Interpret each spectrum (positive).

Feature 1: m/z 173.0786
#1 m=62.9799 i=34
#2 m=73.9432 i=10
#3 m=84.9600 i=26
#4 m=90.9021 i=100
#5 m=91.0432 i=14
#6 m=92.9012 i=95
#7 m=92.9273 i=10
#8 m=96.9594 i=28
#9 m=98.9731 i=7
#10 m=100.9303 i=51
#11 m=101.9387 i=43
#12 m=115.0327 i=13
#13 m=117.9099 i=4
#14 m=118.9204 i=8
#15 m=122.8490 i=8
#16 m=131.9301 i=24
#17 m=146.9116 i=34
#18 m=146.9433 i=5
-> Reads as inorganic or metal-containing ion. Retention 432 s.

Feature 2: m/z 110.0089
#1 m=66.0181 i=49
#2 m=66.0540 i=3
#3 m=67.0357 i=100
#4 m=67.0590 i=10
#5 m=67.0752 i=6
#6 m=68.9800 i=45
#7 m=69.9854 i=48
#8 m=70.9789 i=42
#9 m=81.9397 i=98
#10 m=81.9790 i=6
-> Reads as inorganic or metal-containing ion. A better scan would help confirm this. Retention 434 s.

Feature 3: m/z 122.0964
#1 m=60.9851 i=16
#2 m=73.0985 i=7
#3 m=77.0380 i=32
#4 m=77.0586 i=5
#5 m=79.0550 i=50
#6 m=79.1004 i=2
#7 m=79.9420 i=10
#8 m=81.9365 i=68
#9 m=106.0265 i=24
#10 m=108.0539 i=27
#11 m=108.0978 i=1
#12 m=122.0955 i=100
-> Composition C8H12N+; not identified further. Retention 437 s.

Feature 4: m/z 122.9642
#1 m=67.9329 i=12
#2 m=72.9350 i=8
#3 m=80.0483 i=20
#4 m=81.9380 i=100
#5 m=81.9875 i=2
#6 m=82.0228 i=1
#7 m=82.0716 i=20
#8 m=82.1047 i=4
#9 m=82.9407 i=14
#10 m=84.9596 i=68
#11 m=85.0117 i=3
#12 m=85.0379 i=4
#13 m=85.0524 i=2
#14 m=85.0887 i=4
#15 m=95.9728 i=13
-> Reads as inorganic or metal-containing ion. Retention 438 s.

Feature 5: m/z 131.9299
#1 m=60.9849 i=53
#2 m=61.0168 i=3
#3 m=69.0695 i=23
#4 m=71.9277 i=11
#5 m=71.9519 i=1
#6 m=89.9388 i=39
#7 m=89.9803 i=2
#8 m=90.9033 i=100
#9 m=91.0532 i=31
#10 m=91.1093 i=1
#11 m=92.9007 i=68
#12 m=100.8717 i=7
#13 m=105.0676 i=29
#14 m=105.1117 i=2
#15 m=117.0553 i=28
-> Reads as inorganic or metal-containing ion. Retention 440 s.

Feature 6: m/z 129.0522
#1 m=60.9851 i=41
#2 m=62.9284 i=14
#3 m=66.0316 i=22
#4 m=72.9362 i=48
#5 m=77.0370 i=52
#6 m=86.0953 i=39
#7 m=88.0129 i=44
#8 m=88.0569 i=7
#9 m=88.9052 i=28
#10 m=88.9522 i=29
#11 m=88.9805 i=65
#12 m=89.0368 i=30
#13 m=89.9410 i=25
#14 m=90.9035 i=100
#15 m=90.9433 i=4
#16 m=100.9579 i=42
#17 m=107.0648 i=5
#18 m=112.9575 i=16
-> Reads as inorganic or metal-containing ion. A better scan would help confirm this. Retention 442 s.

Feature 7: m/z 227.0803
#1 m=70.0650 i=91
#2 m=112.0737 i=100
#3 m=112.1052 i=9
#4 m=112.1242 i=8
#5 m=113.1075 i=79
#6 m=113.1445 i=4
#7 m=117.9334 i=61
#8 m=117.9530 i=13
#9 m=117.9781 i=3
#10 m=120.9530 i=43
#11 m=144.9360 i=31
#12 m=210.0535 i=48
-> Tentative composition C11H12N2NaO2+. This ion alone may not settle the call. Retention 443 s.

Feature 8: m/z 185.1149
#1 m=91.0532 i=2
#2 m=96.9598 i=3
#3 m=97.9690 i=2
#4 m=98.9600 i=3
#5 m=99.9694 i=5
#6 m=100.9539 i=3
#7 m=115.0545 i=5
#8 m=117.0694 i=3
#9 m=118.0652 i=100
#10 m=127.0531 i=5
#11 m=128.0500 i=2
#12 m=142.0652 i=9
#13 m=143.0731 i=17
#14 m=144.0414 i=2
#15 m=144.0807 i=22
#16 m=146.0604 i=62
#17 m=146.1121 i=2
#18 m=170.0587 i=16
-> Not annotated. Retention 443 s.

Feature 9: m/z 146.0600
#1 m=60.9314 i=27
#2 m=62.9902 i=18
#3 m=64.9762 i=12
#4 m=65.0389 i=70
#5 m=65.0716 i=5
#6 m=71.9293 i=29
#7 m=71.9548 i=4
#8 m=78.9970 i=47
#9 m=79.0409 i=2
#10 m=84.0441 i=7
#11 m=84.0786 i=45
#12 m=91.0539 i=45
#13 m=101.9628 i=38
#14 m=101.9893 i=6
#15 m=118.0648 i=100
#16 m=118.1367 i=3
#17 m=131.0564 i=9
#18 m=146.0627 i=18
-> Composition C9H8NO+; not identified further. Retention 443 s.

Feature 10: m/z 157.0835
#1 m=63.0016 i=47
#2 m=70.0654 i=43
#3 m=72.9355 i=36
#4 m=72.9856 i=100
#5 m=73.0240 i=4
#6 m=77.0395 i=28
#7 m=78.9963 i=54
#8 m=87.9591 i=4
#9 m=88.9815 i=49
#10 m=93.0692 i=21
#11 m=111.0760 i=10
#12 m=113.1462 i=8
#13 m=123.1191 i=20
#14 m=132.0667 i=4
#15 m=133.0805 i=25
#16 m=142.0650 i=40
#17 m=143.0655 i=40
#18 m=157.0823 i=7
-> Low-mass fragments fit 93.0692 C7H9+. Retention 446 s.

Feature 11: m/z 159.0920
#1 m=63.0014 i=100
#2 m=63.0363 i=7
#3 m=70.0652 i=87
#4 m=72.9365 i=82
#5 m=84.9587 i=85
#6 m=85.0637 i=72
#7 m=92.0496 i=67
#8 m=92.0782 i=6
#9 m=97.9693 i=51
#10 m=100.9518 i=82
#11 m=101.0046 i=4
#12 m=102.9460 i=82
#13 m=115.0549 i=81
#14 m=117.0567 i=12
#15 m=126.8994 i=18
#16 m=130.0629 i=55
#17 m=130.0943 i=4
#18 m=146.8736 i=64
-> Tentative composition C10H11N2+. A better scan would help confirm this. Some main peaks are unassigned, so the spectrum may be mixed. Retention 446 s.

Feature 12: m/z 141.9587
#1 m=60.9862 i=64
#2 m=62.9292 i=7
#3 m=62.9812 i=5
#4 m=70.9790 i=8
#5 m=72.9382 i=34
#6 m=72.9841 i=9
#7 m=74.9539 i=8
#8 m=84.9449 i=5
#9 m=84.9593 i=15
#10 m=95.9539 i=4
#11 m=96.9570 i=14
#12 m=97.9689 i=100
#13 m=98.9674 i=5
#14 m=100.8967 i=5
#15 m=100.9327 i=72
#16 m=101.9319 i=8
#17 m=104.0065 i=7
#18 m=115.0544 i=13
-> Reads as inorganic or metal-containing ion. Retention 448 s.

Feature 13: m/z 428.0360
#1 m=112.0862 i=82 [C5H10N3+]
#2 m=112.1126 i=9 [C7H14N+]
#3 m=125.9690 i=13
#4 m=136.0610 i=100
#5 m=136.1022 i=5
#6 m=210.9053 i=10
#7 m=216.9249 i=9
#8 m=259.2603 i=8
#9 m=312.2912 i=45
#10 m=349.0718 i=46
#11 m=349.1267 i=4
-> [M+H]+ of C10H15N5O10P2; a weak lead is Adenosine 3',5'-diphosphate, Nc1ncnc2c1ncn2C1OC(COP(=O)(O)O)C(OP(=O)(O)O)C1O or something close to it. Class: Purine nucleotides. Retention 448 s.
Possible structures for C10H15N5O10P2 [M+H]+ (probability): 0.34 Adenosine 3',5'-diphosphate, Nc1ncnc2c1ncn2C1OC(COP(=O)(O)O)C(OP(=O)(O)O)C1O | 0.06 Adenosine 5'-diphosphate, Nc1ncnc2c1ncn2C1OC(COP(=O)(O)OP(=O)(O)O)C(O)C1O | 0.06 adenosine-2'-5'-diphosphate, Nc1ncnc2c1ncn2C1OC(COP(=O)(O)O)C(O)C1OP(=O)(O)O | 0.54 something else

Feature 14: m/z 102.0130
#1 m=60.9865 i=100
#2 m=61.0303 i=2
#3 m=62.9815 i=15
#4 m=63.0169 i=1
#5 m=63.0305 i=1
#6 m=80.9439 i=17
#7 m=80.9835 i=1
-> Reads as inorganic or metal-containing ion. A better scan would help confirm this. Retention 451 s.

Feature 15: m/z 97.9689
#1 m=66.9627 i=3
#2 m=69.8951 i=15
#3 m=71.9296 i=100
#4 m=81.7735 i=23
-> Reads as inorganic or metal-containing ion. A better scan would help confirm this. Retention 453 s.

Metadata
Species: Homo sapiens
Instrument: 6540 Q-TOF LC/MS
Time: 16 h
Treatment: anti-CD3/CD28 antibodies
Material: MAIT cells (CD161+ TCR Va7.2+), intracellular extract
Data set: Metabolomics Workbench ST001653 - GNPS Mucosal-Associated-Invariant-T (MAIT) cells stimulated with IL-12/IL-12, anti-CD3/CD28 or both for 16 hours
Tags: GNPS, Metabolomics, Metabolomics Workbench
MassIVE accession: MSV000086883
